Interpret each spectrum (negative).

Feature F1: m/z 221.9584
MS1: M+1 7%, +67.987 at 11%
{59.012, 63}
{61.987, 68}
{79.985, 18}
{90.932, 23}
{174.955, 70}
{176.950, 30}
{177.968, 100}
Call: Likely inorganic or metal-containing ion. RT 584 s. Collision energy 24.

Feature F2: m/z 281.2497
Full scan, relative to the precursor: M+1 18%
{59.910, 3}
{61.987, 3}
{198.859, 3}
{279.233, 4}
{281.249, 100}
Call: Best ion formula, uncertain: C18H33O2-. May be an in-source fragment. RT 585 s. Collision energy 24.

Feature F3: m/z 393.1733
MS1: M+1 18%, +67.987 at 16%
{59.013, 100} C2H3O2-
{60.016, 3}
{61.987, 10}
{311.170, 4} C17H27O3S- (loss of C2H3NaO2)
{325.186, 5}
Call: Best ion formula, uncertain: C19H30NaO5S-. Another ion of the same compound would help confirm this. RT 585 s. Collision energy 24.

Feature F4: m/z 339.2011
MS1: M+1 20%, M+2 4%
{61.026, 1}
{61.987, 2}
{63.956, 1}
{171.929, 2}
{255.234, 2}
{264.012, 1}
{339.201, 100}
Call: Best ion formula, uncertain: C19H31O3S-. This scan alone may not settle the call. RT 586 s. Collision energy 24.

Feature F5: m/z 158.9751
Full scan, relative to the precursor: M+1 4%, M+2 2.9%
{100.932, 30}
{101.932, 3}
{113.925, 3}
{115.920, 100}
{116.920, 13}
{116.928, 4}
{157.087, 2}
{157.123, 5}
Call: Likely inorganic or metal-containing ion. RT 586 s. Collision energy 24.

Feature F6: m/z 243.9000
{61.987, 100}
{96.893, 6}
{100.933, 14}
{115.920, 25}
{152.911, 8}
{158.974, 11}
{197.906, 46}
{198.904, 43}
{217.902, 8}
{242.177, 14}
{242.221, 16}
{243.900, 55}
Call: Likely inorganic or metal-containing ion. RT 586 s. Collision energy 24.

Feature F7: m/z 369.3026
{68.888, 20}
{83.049, 100} C5H7O-
{286.046, 23}
{311.169, 23}
Call: Likely formula C22H42O4 ([M-H]-, ion C22H41O4-). Class: Fatty Acyls. This scan alone may not settle the call. The spectrum may be mixed. RT 586 s. Collision energy 24.
Possible structures for C22H42O4 [M-H]- (probability): Di(2-ethylhexyl) adipate, CCCCC(CC)COC(=O)CCCCC(=O)OCC(CC)CCCC 0.30; Dioctyl adipate, CCCCCCCCOC(=O)CCCCC(=O)OCCCCCCCC 0.13; 6-hexadecoxy-6-oxohexanoic acid, CCCCCCCCCCCCCCCCOC(=O)CCCCC(=O)O 0.07; 6-(14-methylpentadecoxy)-6-oxohexanoic acid, CC(C)CCCCCCCCCCCCCOC(=O)CCCCC(=O)O 0.05; 6-hexadecan-7-yloxy-6-oxohexanoic acid, CCCCCCCCCC(CCCCCC)OC(=O)CCCCC(=O)O 0.04; other 0.41

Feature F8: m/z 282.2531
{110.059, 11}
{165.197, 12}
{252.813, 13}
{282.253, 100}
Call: Best ion formula, uncertain: C18H33O2-. What was isolated is the M+1 isotope of that ion. The spectrum may be mixed. RT 586 s. Collision energy 24.

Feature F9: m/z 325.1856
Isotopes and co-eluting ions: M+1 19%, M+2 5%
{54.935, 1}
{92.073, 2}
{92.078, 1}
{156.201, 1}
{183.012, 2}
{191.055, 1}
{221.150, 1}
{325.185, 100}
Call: Likely formula C18H30O3S ([M-H]-, ion C18H29O3S-). RT 587 s. Collision energy 24.

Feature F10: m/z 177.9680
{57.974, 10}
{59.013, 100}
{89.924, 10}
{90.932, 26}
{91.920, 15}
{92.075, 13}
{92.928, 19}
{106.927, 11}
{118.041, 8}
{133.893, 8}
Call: Likely inorganic or metal-containing ion. RT 588 s. Collision energy 24.

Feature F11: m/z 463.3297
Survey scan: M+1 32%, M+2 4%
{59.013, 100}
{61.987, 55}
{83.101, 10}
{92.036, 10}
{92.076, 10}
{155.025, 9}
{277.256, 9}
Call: Formula candidates: C25H43N4O4- (81% of fragment height). RT 589 s. Collision energy 24.

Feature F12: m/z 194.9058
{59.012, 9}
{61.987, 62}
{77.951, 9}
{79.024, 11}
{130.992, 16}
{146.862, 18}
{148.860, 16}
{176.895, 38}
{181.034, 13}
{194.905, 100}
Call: Likely inorganic or metal-containing ion. RT 589 s. Collision energy 24.

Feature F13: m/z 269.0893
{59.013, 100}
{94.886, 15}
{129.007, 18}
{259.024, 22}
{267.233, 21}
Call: Formula candidates: C10H13N4O5- (52% of fragment height). The spectrum may be mixed. RT 589 s. Collision energy 24.

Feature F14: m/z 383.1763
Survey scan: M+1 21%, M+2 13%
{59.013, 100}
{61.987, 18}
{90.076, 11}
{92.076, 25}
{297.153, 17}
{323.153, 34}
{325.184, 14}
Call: Formula candidates: C22H24FN2O3- (79% of fragment height). Neutral losses: C2H4O2 to 323.153. RT 590 s. Collision energy 24.

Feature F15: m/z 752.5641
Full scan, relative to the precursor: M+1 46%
{61.987, 19}
{92.072, 40} C3H10NO2-
{92.077, 39}
{258.796, 19}
{305.250, 100} C20H33O2-
Call: Best ion formula, uncertain: C43H79NO7P-. This scan alone may not settle the call. RT 590 s. Collision energy 24.

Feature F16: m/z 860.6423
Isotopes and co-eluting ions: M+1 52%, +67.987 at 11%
{92.076, 73}
{138.060, 30}
{281.249, 100} C18H33O2-
{311.297, 49} C20H39O2-
{425.109, 34}
{621.622, 39} C41H81O3-
Call: Probably PC 38:1, C46H90NO8P, as [M+HCOO]-. RT 590 s. Collision energy 24.

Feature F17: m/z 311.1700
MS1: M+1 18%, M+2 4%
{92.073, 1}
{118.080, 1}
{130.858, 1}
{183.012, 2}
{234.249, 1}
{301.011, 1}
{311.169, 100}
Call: Composition C17H27O3S-; not identified further. This scan alone may not settle the call. RT 591 s. Collision energy 24.

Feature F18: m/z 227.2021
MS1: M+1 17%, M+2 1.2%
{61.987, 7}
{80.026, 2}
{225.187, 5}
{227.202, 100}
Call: Best ion formula, uncertain: C14H27O2-. RT 591 s. Collision energy 24.

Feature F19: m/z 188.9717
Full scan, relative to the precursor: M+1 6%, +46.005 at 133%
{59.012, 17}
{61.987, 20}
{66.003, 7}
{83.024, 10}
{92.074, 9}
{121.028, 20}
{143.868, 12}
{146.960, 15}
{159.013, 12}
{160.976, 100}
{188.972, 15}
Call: Neutral losses: CO to 160.976. RT 592 s. Collision energy 24.

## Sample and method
Organism or sample type: Homo sapiens
Instrument: Thermo Q Exactive Orbitrap
Genotype: IFITM3 overexpression
Strain: K562
Material: cultured cells
Run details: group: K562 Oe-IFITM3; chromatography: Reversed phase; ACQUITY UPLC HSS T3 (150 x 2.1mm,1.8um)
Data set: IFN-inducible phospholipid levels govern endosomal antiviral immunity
